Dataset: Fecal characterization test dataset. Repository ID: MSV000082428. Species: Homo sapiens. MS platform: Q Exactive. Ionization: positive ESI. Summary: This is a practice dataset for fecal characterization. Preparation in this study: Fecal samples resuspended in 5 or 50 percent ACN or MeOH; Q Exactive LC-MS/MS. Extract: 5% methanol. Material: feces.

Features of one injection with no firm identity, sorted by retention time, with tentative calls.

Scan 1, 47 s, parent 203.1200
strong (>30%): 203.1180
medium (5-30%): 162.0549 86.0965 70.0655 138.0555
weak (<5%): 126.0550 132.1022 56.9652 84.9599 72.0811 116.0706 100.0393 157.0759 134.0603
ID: Tentative composition C12H15N2O+.

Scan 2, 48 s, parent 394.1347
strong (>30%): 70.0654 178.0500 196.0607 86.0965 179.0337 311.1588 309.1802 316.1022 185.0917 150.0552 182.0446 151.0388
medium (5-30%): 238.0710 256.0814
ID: Tentative composition C15H24NO11+. This spectrum alone may not be enough to confirm it. Estimated probability 0.53.
Ranked candidates for C15H23NO11 [M+H]+: CC(=O)NC1C(O)CC(O)(C(=O)O)OC1C(OC(C)=O)C(O)COC(C)=O, p=0.09 | CC(=O)NC1C(O)CC(O)(C(=O)O)OC1C(O)C(COC(C)=O)OC(C)=O, p=0.03 | something else, p=0.88
Assigned peaks: m/z 316.1022 C13H18NO8+ (loss of C2H6O3) | m/z 256.0814 C11H14NO6+ (loss of C4H10O5) | m/z 196.0607 C9H10NO4+ (loss of C6H14O7) | m/z 182.0446 C8H8NO4+ | m/z 179.0337 C9H7O4+ | m/z 178.0500 C9H8NO3+ | m/z 151.0388 C8H7O3+ | m/z 150.0552 C8H8NO2+ | m/z 86.0965 C5H12N+ | m/z 70.0654 C4H8N+

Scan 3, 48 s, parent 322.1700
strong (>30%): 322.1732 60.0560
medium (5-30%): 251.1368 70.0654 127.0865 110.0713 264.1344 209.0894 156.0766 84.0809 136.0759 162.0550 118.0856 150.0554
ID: By mass alone: 156.0766 C6H10N3O2+, 136.0759 C8H10NO+, 127.0865 C6H11N2O+, 118.0856 C5H12NO2+, 110.0713 C5H8N3+, 84.0809 C5H10N+, 70.0654 C4H8N+. Possible markers: 136.0759 (tyrosine immonium), 110.0713 (histidine immonium), 84.0809 (lysine or pipecolate immonium). No confident formula. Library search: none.

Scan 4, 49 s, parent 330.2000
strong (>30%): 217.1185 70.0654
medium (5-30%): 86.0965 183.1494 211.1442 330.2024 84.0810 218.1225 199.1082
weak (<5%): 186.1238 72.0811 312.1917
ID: [M+H]+ of C15H27N3O5; a weak lead is Ile-Pro-Thr, CCC(C)C(N)C(=O)N1CCCC1C(=O)NC(C(=O)O)C(C)O or something close to it. Likely class: Carboxylic acids and derivatives. Estimated probability 0.61.
Ranked candidates for C15H27N3O5 [M+H]+: Ile-Pro-Thr, CCC(C)C(N)C(=O)N1CCCC1C(=O)NC(C(=O)O)C(C)O, p=0.61 | Leu-Pro-Thr, CC(C)CC(N)C(=O)N1CCCC1C(=O)NC(C(=O)O)C(C)O, p=0.12 | something else, p=0.27
Assigned peaks: m/z 330.2024 precursor | m/z 217.1185 C9H17N2O4+ (loss of C6H11NO) | m/z 211.1442 C11H19N2O2+ (loss of C4H9NO3) | m/z 199.1082 C9H15N2O3+ (loss of C6H13NO2) | m/z 183.1494 C10H19N2O+ (loss of C5H9NO4) | m/z 86.0965 C5H12N+ | m/z 84.0810 C5H10N+ | m/z 70.0654 C4H8N+

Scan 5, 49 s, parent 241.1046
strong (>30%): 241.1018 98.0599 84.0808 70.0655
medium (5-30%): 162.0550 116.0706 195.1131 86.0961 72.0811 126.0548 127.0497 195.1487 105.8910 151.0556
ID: By mass alone: 116.0706 C5H10NO2+, 98.0599 C5H8NO+, 86.0961 C5H12N+, 84.0808 C5H10N+, 72.0811 C4H10N+, 70.0655 C4H8N+. Possible markers: 86.0961 (leucine or isoleucine immonium), 84.0808 (lysine or pipecolate immonium), 70.0655 (proline immonium). No confident formula. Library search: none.

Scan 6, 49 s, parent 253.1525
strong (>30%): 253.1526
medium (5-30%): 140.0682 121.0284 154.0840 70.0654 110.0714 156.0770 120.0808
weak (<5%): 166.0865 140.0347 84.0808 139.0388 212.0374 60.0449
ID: Tentative composition C11H22N2NaO3+. Estimated probability 0.68.
Assigned peaks: m/z 253.1526 precursor | m/z 166.0865 C9H12NO2+ (loss of C2H10NNaO) | m/z 154.0840 C6H13NNaO2+ (loss of C5H9NO) | m/z 140.0682 C5H11NNaO2+ (loss of C6H11NO) | m/z 139.0388 C7H7O3+ (loss of C4H15N2Na) | m/z 121.0284 C7H5O2+ (loss of C4H17N2NaO) | m/z 120.0808 C8H10N+ (loss of C3H12NNaO3) | m/z 84.0808 C5H10N+ (loss of C6H12NNaO3) | m/z 70.0654 C4H8N+ (loss of C7H14NNaO3) | m/z 60.0449 C2H6NO+ (loss of C9H16NNaO2)

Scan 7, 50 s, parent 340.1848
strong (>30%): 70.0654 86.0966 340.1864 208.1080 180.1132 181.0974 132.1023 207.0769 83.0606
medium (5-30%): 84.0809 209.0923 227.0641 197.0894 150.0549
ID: By mass alone: 132.1023 C6H14NO2+, 86.0966 C5H12N+, 84.0809 C5H10N+, 83.0606 C4H7N2+, 70.0654 C4H8N+. Possible markers: 86.0966 (leucine or isoleucine immonium), 84.0809 (lysine or pipecolate immonium), 70.0654 (proline immonium). No confident formula. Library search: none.

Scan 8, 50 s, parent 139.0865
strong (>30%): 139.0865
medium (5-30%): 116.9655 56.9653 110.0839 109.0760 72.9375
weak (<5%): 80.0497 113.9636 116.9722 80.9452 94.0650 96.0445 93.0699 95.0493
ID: Tentative composition C7H11N2O+. This spectrum alone may not be enough to confirm it.

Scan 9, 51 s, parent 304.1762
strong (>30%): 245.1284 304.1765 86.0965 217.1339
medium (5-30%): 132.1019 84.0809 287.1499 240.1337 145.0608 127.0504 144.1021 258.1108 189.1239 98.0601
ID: [M+H]+ of C15H21N5O2; a weak lead is N=C(N)NCCCC1NC(=O)C(Cc2ccccc2)NC1=O or something close to it. Likely class: Carboxylic acids and derivatives. Estimated probability 0.70.
Ranked candidates for C15H21N5O2 [M+H]+: N=C(N)NCCCC1NC(=O)C(Cc2ccccc2)NC1=O, p=0.70 | something else, p=0.30
Assigned peaks: m/z 304.1765 precursor | m/z 287.1499 C15H19N4O2+ (loss of NH3) | m/z 258.1108 C13H14N4O2+• | m/z 245.1284 C14H17N2O2+ (loss of CH5N3) | m/z 217.1339 C13H17N2O+ (loss of C2H5N3O) | m/z 144.1021 C7H14NO2+ (loss of C8H8N4) | m/z 132.1019 C6H14NO2+ (loss of C9H8N4) | m/z 127.0504 C5H7N2O2+ (loss of C10H15N3) | m/z 98.0601 C5H8NO+ | m/z 86.0965 C5H12N+ | m/z 84.0809 C5H10N+

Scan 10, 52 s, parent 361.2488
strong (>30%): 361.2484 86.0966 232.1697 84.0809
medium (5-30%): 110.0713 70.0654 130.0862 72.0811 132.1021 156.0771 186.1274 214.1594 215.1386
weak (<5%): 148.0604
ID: By mass alone: 148.0604 C5H10NO4+, 132.1021 C6H14NO2+, 130.0862 C6H12NO2+, 110.0713 C5H8N3+, 86.0966 C5H12N+, 84.0809 C5H10N+, 72.0811 C4H10N+, 70.0654 C4H8N+. Possible markers: 110.0713 (histidine immonium), 86.0966 (leucine or isoleucine immonium), 84.0809 (lysine or pipecolate immonium). Formula candidates: C21H33N2O3+ (score 0.18, explains 82%). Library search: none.

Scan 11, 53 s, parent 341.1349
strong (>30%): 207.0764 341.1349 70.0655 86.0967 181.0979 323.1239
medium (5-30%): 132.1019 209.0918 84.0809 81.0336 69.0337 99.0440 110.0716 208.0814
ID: Tentative composition C15H21N2O7+. Estimated probability 0.69.
Assigned peaks: m/z 341.1349 precursor | m/z 323.1239 C15H19N2O6+ (loss of H2O) | m/z 209.0918 C10H13N2O3+ (loss of C5H8O4) | m/z 207.0764 C10H11N2O3+ (loss of C5H10O4) | m/z 181.0979 C9H13N2O2+ (loss of C6H8O5) | m/z 132.1019 C6H14NO2+ | m/z 99.0440 C5H7O2+ | m/z 86.0967 C5H12N+ | m/z 84.0809 C5H10N+ | m/z 81.0336 C5H5O+ | m/z 70.0655 C4H8N+ | m/z 69.0337 C4H5O+

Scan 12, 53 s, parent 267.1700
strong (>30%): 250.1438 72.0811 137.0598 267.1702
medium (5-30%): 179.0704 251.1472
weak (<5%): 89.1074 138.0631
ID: Likely COc1cc(CCC(=O)NCCCCN)ccc1O (C14H22N2O3, [M+H]+). Likely class: Phenols. Estimated probability 0.77.
Ranked candidates for C14H22N2O3 [M+H]+: COc1cc(CCC(=O)NCCCCN)ccc1O, p=0.77 | something else, p=0.23
Assigned peaks: m/z 267.1702 precursor | m/z 250.1438 C14H20NO3+ (loss of NH3) | m/z 179.0704 C10H11O3+ from *C(=O)CCc1ccc(O)c(OC)c1 | m/z 137.0598 C8H9O2+ from *Cc1ccc(O)c(OC)c1 | m/z 89.1074 C4H13N2+ from *NCCCCN | m/z 72.0811 C4H10N+ from *CCCCN

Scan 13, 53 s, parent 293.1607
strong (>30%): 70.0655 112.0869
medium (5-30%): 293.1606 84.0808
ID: Tentative composition C14H21N4O3+. Estimated probability 0.58.
Assigned peaks: m/z 293.1606 precursor | m/z 112.0869 C5H10N3+ (loss of C9H11NO3) | m/z 84.0808 C5H10N+ | m/z 70.0655 C4H8N+

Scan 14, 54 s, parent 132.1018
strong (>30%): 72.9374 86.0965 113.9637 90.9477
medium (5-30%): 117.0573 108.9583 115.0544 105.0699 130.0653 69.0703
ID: The ion is C6H14NO2+.

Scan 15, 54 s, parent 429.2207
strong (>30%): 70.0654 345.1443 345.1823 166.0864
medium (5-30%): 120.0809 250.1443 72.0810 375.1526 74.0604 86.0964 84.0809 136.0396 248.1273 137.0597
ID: By mass alone: 166.0864 C9H12NO2+, 120.0809 C8H10N+, 86.0964 C5H12N+, 84.0809 C5H10N+, 74.0604 C3H8NO+, 72.0810 C4H10N+, 70.0654 C4H8N+. Possible markers: 120.0809 (phenylalanine immonium), 70.0654 (proline immonium). No confident formula. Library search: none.

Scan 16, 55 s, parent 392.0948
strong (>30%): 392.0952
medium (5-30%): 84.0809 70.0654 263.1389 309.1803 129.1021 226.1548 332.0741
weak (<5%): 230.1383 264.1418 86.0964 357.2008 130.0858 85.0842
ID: Mass differences fit C2H4O2 to 332.0741. By mass alone: 129.1021 C6H13N2O+, 86.0964 C5H12N+, 84.0809 C5H10N+, 70.0654 C4H8N+. Possible markers: 84.0809 (lysine or pipecolate immonium), 70.0654 (proline immonium). No confident formula. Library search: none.

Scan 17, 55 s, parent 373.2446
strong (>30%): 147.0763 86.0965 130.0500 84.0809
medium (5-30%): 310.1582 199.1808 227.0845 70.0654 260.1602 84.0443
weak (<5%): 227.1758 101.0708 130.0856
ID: [M+H]+ of C17H32N4O5; a weak lead is Ile-Ile-Gln, CCC(C)C(N)C(=O)NC(C(=O)NC(CCC(N)=O)C(=O)O)C(C)CC or something close to it. Estimated probability 0.52.
Ranked candidates for C17H32N4O5 [M+H]+: Ile-Ile-Gln, CCC(C)C(N)C(=O)NC(C(=O)NC(CCC(N)=O)C(=O)O)C(C)CC, p=0.12 | Ile-Leu-Gln, CCC(C)C(N)C(=O)NC(CC(C)C)C(=O)NC(CCC(N)=O)C(=O)O, p=0.04 | Leu-Leu-Gln, CC(C)CC(N)C(=O)NC(CC(C)C)C(=O)NC(CCC(N)=O)C(=O)O, p=0.03 | something else, p=0.81
Assigned peaks: m/z 260.1602 C11H22N3O4+ (loss of C6H11NO) | m/z 227.1758 C12H23N2O2+ (loss of C5H10N2O3) | m/z 199.1808 C11H23N2O+ (loss of C6H10N2O4) | m/z 147.0763 C5H11N2O3+ | m/z 130.0500 C5H8NO3+ | m/z 101.0708 C4H9N2O+ | m/z 86.0965 C5H12N+ | m/z 84.0809 C5H10N+ | m/z 84.0443 C4H6NO+ | m/z 70.0654 C4H8N+

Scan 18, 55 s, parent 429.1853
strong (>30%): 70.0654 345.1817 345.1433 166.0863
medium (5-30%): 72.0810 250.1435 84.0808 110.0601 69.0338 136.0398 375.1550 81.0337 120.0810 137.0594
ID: By mass alone: 120.0810 C8H10N+, 110.0601 C6H8NO+, 84.0808 C5H10N+, 81.0337 C5H5O+, 72.0810 C4H10N+, 70.0654 C4H8N+, 69.0338 C4H5O+. Possible markers: 70.0654 (proline immonium). Formula candidates: C19H29N2O9+ (score 0.28, explains 93%). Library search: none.

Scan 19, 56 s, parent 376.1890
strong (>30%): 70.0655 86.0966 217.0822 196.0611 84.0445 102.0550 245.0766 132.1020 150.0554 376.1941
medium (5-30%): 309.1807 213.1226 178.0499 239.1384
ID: By mass alone: 132.1020 C6H14NO2+, 102.0550 C4H8NO2+, 86.0966 C5H12N+, 84.0445 C4H6NO+, 70.0655 C4H8N+. Possible markers: 86.0966 (leucine or isoleucine immonium), 84.0445 (glutamate or glutamine fragment), 70.0655 (proline immonium). Formula candidates: C16H30N3O5S+ (score 0.45, explains 88%). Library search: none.

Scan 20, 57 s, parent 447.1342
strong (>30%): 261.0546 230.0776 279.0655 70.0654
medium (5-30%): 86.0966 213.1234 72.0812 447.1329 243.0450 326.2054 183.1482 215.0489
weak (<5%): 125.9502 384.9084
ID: By mass alone: 86.0966 C5H12N+, 72.0812 C4H10N+, 70.0654 C4H8N+. Possible markers: 86.0966 (leucine or isoleucine immonium), 70.0654 (proline immonium). No confident formula. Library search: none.

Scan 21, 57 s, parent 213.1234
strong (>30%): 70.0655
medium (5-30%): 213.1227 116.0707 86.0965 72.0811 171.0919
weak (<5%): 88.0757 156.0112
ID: [M+H]+ of C10H16N2O3; a weak lead is Pro-Pro, O=C(O)C1CCCN1C(=O)C1CCCN1 or something close to it. Estimated probability 0.58.
Ranked candidates for C10H16N2O3 [M+H]+: Pro-Pro, O=C(O)C1CCCN1C(=O)C1CCCN1, p=0.58 | something else, p=0.42
Assigned peaks: m/z 213.1227 precursor | m/z 116.0707 C5H10NO2+ (loss of C5H7NO) | m/z 88.0757 C4H10NO+ (loss of C6H7NO2) | m/z 86.0965 C5H12N+ (loss of C5H5NO3) | m/z 72.0811 C4H10N+ (loss of C6H7NO3) | m/z 70.0655 C4H8N+ (loss of C6H9NO3)

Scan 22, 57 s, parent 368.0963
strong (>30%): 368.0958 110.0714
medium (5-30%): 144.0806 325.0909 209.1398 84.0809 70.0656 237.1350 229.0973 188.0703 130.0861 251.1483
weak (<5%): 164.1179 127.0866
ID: Mass differences fit HNCO to 325.0909. By mass alone: 164.1179 C9H14N3+, 144.0806 C10H10N+, 130.0861 C6H12NO2+, 127.0866 C6H11N2O+, 110.0714 C5H8N3+, 84.0809 C5H10N+, 70.0656 C4H8N+. Possible markers: 110.0714 (histidine immonium), 84.0809 (lysine or pipecolate immonium), 70.0656 (proline immonium). No confident formula. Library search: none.

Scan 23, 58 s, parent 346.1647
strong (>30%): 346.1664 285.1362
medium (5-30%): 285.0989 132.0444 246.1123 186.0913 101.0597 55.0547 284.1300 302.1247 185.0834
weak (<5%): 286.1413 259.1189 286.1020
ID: Formula candidates: C19H24NO5+ (score 0.77, explains 70%). Under C19H24NO5+: assigned ions: 246.1123 C14H16NO3+, 186.0913 C12H12NO+, 132.0444 C8H6NO+, 101.0597 C5H9O2+, 55.0547 C4H7+. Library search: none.

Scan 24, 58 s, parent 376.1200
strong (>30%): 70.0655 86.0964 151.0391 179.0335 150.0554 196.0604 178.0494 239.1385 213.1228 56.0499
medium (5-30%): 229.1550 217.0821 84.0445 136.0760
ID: By mass alone: 136.0760 C8H10NO+, 86.0964 C5H12N+, 84.0445 C4H6NO+, 70.0655 C4H8N+, 56.0499 C3H6N+. Possible markers: 136.0760 (tyrosine immonium), 86.0964 (leucine or isoleucine immonium), 84.0445 (glutamate or glutamine fragment). No confident formula. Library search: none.

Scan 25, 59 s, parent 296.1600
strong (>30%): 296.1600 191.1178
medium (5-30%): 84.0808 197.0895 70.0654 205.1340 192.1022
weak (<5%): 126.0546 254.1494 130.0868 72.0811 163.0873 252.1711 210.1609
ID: Tentative composition C14H22N3O4+. This ion alone may not settle the call. Estimated probability 0.51.
Assigned peaks: m/z 296.1600 precursor | m/z 254.1494 C12H20N3O3+ (loss of C2H2O) | m/z 252.1711 C13H22N3O2+ (loss of CO2) | m/z 205.1340 C12H17N2O+ (loss of C2H5NO3) | m/z 192.1022 C11H14NO2+ (loss of C3H8N2O2) | m/z 191.1178 C11H15N2O+ (loss of C3H7NO3) | m/z 163.0873 C9H11N2O+ (loss of C5H11NO3) | m/z 130.0868 C6H12NO2+ (loss of C8H10N2O2) | m/z 126.0546 C6H8NO2+ (loss of C8H14N2O2) | m/z 84.0808 C5H10N+ | m/z 72.0811 C4H10N+ | m/z 70.0654 C4H8N+

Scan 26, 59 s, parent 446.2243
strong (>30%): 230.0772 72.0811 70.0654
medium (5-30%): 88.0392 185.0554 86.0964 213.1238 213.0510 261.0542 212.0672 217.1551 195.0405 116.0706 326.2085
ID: C18H32N5O8+; most likely C18H31N5O8 as [M+H]+. No structure assigned. Likely class: Polypeptides. A better scan would help confirm this. Estimated probability 0.85.
Ranked candidates for C18H31N5O8 [M+H]+: CC(C)C(NC(=O)C(NC(=O)C(CC(N)=O)NC(=O)C(N)CC(=O)O)C(C)C)C(=O)O (in silico), p=0.15 | something else, p=0.85
Assigned peaks: m/z 326.2085 C16H28N3O4+ (loss of C2H4N2O4) | m/z 230.0772 C8H12N3O5+ | m/z 217.1551 C10H21N2O3+ | m/z 213.1238 C10H17N2O3+ | m/z 213.0510 C8H9N2O5+ | m/z 212.0672 C8H10N3O4+ | m/z 195.0405 C8H7N2O4+ | m/z 185.0554 C7H9N2O4+ | m/z 116.0706 C5H10NO2+ | m/z 88.0392 C3H6NO2+ | m/z 86.0964 C5H12N+ | m/z 72.0811 C4H10N+ | m/z 70.0654 C4H8N+

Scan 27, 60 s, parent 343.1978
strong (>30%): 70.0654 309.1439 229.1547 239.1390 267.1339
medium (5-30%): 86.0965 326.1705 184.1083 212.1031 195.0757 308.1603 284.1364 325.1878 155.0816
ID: [M+H]+ of C15H26N4O5; a weak lead is Asn-Pro-Ile, CCC(C)C(NC(=O)C1CCCN1C(=O)C(N)CC(N)=O)C(=O)O or something close to it. Estimated probability 0.52.
Ranked candidates for C15H26N4O5 [M+H]+: Asn-Pro-Ile, CCC(C)C(NC(=O)C1CCCN1C(=O)C(N)CC(N)=O)C(=O)O, p=0.14 | Asn-Pro-Leu, CC(C)CC(NC(=O)C1CCCN1C(=O)C(N)CC(N)=O)C(=O)O, p=0.08 | something else, p=0.78
Assigned peaks: m/z 326.1705 C15H24N3O5+ (loss of NH3) | m/z 325.1878 C15H25N4O4+ (loss of H2O) | m/z 308.1603 C15H22N3O4+ (loss of H2O + NH3) | m/z 267.1339 C13H19N2O4+ (loss of C2H8N2O) | m/z 239.1390 C12H19N2O3+ (loss of C3H8N2O2) | m/z 229.1547 C11H21N2O3+ (loss of C4H6N2O2) | m/z 212.1031 C9H14N3O3+ (loss of C6H13NO2) | m/z 195.0757 C9H11N2O3+ (loss of C6H16N2O2) | m/z 184.1083 C8H14N3O2+ (loss of C7H13NO3) | m/z 155.0816 C7H11N2O2+ (loss of C8H16N2O3) | m/z 86.0965 C5H12N+ | m/z 70.0654 C4H8N+

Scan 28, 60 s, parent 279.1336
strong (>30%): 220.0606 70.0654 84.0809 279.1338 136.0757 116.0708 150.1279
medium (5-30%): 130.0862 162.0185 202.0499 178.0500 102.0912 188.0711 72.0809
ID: Tentative composition C14H19N2O4+. Likely class: Carboxylic acids and derivatives. Estimated probability 0.66.
Assigned peaks: m/z 279.1338 precursor | m/z 220.0606 C11H10NO4+ (loss of C3H9N) | m/z 202.0499 C11H8NO3+ (loss of C3H11NO) | m/z 188.0711 C11H10NO2+ (loss of C3H9NO2) | m/z 178.0500 C9H8NO3+ (loss of C5H11NO) | m/z 150.1279 C10H16N+ (loss of C4H3NO4) | m/z 136.0757 C8H10NO+ (loss of C6H9NO3) | m/z 130.0862 C6H12NO2+ (loss of C8H7NO2) | m/z 116.0708 C5H10NO2+ (loss of C9H9NO2) | m/z 102.0912 C5H12NO+ (loss of C9H7NO3) | m/z 84.0809 C5H10N+ (loss of C9H9NO4) | m/z 72.0809 C4H10N+ | m/z 70.0654 C4H8N+

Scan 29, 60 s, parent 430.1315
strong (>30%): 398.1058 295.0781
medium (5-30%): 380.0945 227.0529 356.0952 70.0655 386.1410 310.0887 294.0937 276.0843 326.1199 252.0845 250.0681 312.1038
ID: C16H25NNaO11+; most likely C16H25NO11 as [M+Na]+. No structure assigned. Estimated probability 0.88.
Ranked candidates for C16H25NO11 [M+Na]+: COC1(C(=O)O)CC(O)C(NC(C)=O)C(C(OC(C)=O)C(O)COC(C)=O)O1 (in silico), p=0.06 | COC1(C(=O)O)CC(OC(C)=O)C(NC(C)=O)C(C(O)C(O)COC(C)=O)O1, p=0.05 | something else, p=0.89
Assigned peaks: m/z 398.1058 C15H21NNaO10+ (loss of CH4O) | m/z 386.1410 C15H25NNaO9+ (loss of CO2) | m/z 356.0952 C13H19NNaO9+ (loss of C3H6O2) | m/z 326.1199 C13H21NNaO7+ (loss of C3H4O4) | m/z 310.0887 C12H17NNaO7+ (loss of C4H8O4) | m/z 295.0781 C12H16NaO7+ (loss of C4H9NO4) | m/z 294.0937 C12H17NNaO6+ (loss of C4H8O5) | m/z 276.0843 C12H15NNaO5+ (loss of C4H10O6) | m/z 252.0845 C10H15NNaO5+ (loss of C6H10O6) | m/z 250.0681 C10H13NNaO5+ (loss of C6H12O6) | m/z 227.0529 C8H12NaO6+ | m/z 70.0655 C4H8N+
